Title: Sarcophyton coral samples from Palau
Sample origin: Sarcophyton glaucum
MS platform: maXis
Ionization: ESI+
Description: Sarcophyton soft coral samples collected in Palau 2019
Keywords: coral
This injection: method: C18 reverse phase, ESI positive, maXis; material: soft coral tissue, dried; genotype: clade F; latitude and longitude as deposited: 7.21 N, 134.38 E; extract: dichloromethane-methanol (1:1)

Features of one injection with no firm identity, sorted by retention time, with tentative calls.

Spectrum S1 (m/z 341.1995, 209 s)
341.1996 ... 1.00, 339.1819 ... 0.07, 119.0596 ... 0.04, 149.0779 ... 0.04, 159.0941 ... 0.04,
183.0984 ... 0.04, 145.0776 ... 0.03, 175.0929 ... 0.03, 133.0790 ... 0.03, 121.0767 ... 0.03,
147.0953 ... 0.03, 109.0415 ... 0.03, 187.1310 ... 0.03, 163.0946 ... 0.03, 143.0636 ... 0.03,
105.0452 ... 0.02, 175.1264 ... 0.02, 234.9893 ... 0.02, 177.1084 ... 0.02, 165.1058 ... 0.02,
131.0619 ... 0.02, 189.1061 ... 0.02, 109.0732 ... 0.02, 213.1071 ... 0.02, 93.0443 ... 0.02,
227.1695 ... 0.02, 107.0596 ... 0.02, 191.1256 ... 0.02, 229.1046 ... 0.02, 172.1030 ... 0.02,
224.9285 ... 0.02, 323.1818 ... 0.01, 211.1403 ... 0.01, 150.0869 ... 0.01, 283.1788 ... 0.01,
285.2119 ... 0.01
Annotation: Small ions: 105.0452 C6H5N2+, 93.0443 C5H5N2+. No formula scored well. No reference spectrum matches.

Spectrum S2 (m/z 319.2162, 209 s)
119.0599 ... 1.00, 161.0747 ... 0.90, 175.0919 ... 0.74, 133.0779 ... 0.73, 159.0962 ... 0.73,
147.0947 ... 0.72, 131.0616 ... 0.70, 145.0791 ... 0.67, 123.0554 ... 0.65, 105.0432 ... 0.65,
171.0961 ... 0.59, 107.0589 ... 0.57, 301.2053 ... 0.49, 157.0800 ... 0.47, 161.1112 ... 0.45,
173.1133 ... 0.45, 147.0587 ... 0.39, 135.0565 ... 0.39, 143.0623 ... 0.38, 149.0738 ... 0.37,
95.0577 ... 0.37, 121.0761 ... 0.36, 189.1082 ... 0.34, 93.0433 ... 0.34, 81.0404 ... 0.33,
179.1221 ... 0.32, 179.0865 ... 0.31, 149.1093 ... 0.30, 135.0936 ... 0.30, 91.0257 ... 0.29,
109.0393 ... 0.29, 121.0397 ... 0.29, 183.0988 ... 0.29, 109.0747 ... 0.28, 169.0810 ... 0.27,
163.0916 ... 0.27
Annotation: Mass differences fit H2O to 301.2053. Small ions: 121.0761 C7H9N2+, 119.0599 C7H7N2+, 109.0393 C5H5N2O+. No formula scored well. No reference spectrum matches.

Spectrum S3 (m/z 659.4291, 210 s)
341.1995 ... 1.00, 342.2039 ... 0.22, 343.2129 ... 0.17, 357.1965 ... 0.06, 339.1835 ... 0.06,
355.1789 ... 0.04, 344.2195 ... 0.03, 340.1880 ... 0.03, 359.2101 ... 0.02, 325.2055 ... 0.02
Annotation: Tentative composition C40H60NaO6+. This scan alone may not settle the call. Some main peaks are unassigned, so the spectrum may be mixed.

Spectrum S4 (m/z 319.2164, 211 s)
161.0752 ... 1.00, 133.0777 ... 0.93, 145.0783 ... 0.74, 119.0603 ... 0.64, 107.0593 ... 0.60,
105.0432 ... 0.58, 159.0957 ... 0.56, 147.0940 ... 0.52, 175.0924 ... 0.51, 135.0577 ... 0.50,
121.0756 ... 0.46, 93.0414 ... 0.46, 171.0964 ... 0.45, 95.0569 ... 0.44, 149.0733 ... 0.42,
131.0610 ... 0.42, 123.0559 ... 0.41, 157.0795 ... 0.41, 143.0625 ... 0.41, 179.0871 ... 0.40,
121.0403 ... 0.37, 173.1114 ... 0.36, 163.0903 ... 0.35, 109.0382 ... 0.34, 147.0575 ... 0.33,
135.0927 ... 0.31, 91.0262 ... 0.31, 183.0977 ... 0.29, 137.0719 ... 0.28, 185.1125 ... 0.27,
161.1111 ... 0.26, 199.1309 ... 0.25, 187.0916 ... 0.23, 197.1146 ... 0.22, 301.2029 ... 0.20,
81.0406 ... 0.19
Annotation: Small ions: 131.0610 C8H7N2+, 121.0756 C7H9N2+, 119.0603 C7H7N2+. No formula scored well. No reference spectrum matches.

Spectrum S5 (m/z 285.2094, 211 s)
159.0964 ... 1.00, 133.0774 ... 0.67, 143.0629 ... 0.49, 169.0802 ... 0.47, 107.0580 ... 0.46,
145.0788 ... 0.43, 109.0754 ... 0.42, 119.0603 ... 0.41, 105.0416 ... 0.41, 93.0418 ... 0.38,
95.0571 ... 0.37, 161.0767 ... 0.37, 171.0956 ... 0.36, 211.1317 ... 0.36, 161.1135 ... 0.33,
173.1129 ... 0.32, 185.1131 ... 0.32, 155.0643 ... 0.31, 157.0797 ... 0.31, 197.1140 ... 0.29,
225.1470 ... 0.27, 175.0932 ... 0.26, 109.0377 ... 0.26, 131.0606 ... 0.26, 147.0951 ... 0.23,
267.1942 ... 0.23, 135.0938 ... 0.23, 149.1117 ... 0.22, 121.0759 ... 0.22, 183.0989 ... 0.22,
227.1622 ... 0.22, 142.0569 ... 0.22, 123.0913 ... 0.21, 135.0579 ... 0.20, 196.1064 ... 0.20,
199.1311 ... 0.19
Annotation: Small ions: 131.0606 C8H7N2+, 123.0913 C7H11N2+, 109.0754 C6H9N2+. No formula scored well. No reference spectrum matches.

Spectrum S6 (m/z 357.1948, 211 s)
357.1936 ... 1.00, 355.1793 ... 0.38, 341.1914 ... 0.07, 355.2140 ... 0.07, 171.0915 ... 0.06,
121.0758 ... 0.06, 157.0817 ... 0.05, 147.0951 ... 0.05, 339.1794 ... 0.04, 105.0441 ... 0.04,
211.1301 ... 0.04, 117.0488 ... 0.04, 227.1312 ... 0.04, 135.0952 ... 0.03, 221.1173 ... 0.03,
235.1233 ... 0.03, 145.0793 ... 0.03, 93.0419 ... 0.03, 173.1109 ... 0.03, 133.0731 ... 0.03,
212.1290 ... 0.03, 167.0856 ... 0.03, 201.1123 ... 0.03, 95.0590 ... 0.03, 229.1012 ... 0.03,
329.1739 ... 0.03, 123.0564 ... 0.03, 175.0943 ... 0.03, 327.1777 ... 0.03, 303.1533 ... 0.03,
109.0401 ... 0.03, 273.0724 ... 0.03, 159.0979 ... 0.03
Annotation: Small ions: 171.0915 C11H11N2+, 121.0758 C7H9N2+, 105.0441 C6H5N2+. Tentative formulas, best first: C17H30N2O4P+ (53% of fragment height). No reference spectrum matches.

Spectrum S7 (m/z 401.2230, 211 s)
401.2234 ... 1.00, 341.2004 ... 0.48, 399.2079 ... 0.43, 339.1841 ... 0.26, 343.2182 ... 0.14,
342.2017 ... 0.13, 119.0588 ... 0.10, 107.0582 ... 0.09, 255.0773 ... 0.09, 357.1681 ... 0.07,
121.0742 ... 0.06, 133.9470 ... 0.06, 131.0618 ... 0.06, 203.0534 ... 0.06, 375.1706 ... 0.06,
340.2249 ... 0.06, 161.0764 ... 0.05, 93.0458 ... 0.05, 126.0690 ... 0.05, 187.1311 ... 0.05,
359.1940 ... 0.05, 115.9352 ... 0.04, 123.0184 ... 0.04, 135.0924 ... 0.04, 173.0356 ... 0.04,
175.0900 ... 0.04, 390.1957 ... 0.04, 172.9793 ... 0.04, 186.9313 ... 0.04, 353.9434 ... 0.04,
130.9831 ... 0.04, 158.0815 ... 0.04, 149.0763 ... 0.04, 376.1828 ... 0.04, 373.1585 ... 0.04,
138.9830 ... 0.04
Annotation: Mass differences fit C2H4O2 to 341.2004. Small ions: 158.0815 C7H12NO3+, 123.0184 C5H3N2O2+. No formula scored well. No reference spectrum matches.

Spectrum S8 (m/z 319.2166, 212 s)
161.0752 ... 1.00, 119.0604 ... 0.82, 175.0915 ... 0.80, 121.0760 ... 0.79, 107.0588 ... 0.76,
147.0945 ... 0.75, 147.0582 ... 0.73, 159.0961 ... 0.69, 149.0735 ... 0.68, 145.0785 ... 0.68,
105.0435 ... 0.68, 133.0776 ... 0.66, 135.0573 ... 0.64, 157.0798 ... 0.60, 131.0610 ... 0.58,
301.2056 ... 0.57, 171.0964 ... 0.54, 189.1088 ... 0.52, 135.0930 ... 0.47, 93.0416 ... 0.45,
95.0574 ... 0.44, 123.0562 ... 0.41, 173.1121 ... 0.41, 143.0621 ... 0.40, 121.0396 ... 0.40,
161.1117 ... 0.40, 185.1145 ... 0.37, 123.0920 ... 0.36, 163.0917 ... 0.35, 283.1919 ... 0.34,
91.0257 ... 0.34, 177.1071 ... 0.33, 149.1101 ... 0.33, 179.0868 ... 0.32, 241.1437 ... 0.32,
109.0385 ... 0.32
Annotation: Tentative composition C22H27N2+. Another ion of the same compound would help confirm this. Some main peaks are unassigned, so the spectrum may be mixed.

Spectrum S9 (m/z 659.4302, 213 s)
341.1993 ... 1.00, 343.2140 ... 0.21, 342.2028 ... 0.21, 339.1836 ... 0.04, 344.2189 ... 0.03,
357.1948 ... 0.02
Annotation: Tentative composition C40H60NaO6+. This scan alone may not settle the call. Some main peaks are unassigned, so the spectrum may be mixed.

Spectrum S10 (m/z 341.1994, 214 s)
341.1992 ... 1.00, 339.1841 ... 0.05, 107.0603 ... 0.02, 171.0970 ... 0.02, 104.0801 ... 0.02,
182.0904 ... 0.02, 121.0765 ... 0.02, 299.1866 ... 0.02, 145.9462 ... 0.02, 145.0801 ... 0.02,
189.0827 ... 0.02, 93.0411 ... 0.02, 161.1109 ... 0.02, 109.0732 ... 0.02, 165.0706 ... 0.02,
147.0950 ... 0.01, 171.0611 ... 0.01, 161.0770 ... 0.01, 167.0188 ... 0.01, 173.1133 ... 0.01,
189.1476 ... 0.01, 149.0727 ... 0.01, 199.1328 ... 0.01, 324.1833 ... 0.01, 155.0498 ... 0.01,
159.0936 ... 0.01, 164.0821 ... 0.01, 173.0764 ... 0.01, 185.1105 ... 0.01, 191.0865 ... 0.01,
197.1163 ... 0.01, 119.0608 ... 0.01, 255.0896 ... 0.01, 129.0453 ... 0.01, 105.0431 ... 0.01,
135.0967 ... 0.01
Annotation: Small ions: 121.0765 C7H9N2+, 119.0608 C7H7N2+, 107.0603 C6H7N2+. No formula scored well. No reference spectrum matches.

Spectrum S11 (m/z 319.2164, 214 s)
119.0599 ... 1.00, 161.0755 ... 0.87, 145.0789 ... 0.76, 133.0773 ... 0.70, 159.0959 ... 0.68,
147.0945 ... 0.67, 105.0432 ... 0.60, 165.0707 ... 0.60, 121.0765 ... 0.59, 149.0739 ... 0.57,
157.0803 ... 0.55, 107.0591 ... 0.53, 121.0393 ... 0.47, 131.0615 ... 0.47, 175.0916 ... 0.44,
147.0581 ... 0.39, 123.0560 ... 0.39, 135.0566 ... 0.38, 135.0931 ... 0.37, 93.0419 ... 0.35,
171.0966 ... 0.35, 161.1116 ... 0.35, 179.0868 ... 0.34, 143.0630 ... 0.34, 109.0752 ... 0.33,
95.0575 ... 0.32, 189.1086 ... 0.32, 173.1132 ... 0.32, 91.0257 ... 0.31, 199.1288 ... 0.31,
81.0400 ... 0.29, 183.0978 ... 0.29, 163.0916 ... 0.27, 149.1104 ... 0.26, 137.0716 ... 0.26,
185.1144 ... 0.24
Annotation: Small ions: 121.0765 C7H9N2+, 119.0599 C7H7N2+. No formula scored well. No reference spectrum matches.

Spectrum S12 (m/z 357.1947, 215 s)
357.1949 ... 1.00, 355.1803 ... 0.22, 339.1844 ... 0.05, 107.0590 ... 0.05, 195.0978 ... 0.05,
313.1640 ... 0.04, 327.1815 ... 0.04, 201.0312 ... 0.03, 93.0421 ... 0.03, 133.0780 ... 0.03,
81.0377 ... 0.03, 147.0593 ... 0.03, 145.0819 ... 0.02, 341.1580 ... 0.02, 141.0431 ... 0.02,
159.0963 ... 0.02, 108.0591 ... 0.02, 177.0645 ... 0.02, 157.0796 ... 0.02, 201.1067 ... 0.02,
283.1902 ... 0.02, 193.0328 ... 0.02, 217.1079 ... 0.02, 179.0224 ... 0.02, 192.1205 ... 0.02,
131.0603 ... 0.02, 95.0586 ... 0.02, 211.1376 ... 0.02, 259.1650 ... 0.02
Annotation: Mass differences fit H2O to 339.1844. Small ions: 131.0603 C8H7N2+. No formula scored well. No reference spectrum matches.

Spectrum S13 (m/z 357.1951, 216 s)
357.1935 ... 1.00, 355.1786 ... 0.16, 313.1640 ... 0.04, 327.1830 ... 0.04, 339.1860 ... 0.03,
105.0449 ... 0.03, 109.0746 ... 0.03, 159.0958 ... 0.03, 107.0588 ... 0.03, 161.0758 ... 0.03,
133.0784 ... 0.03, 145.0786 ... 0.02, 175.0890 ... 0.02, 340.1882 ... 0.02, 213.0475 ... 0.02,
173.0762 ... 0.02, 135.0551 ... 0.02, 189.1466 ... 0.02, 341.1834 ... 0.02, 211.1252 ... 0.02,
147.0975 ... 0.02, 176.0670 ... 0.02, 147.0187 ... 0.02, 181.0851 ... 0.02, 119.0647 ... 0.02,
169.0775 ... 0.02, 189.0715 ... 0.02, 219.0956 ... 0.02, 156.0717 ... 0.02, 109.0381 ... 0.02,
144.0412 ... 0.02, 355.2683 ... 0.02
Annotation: Mass differences fit CH2O to 327.1830. Small ions: 105.0449 C6H5N2+. Tentative formulas, best first: C17H30N2O4P+ (31% of fragment height). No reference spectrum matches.

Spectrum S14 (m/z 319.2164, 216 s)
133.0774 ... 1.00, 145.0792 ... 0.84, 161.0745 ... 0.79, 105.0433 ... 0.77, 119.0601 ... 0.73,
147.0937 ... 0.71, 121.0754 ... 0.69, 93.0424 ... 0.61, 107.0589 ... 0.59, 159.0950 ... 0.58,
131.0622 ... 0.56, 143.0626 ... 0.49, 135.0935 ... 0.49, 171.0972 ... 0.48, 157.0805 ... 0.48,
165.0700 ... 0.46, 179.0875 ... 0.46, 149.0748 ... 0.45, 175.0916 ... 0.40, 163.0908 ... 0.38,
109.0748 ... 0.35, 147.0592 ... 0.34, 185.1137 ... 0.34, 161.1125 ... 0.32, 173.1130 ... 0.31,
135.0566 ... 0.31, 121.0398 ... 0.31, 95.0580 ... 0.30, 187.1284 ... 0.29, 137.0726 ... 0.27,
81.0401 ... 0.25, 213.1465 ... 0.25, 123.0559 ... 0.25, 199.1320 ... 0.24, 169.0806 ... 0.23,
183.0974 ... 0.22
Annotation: Small ions: 121.0754 C7H9N2+, 119.0601 C7H7N2+. No formula scored well. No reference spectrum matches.

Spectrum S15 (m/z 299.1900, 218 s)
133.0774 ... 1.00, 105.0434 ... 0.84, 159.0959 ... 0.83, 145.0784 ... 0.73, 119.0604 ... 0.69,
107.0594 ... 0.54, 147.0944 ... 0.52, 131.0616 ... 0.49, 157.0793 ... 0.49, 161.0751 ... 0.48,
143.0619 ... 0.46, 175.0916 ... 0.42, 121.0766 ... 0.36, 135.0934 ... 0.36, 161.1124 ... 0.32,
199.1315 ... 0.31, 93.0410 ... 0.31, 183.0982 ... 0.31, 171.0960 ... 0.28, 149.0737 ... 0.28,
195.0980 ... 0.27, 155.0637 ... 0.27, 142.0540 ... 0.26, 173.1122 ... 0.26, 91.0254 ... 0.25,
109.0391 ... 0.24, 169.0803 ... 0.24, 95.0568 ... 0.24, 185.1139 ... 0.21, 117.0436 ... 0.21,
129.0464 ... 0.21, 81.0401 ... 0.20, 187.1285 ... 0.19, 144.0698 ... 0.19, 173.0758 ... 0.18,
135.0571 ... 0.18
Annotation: Small ions: 121.0766 C7H9N2+, 109.0391 C5H5N2O+. No formula scored well. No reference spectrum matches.

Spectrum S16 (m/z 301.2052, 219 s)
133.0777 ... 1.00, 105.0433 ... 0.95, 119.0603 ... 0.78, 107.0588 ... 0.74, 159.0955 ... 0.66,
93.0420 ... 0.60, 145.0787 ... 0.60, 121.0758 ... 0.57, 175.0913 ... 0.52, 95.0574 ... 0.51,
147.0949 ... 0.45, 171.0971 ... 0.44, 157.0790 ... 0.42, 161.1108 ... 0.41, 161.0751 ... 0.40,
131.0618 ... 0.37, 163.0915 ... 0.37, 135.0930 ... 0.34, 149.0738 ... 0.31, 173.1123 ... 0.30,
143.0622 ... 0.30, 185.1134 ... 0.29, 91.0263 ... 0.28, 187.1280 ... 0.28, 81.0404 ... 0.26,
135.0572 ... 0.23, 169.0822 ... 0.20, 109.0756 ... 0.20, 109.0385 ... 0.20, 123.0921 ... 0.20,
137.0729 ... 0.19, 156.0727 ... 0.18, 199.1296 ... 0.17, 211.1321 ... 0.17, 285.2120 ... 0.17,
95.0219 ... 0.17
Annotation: Small ions: 123.0921 C7H11N2+, 109.0756 C6H9N2+. No formula scored well. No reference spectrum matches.
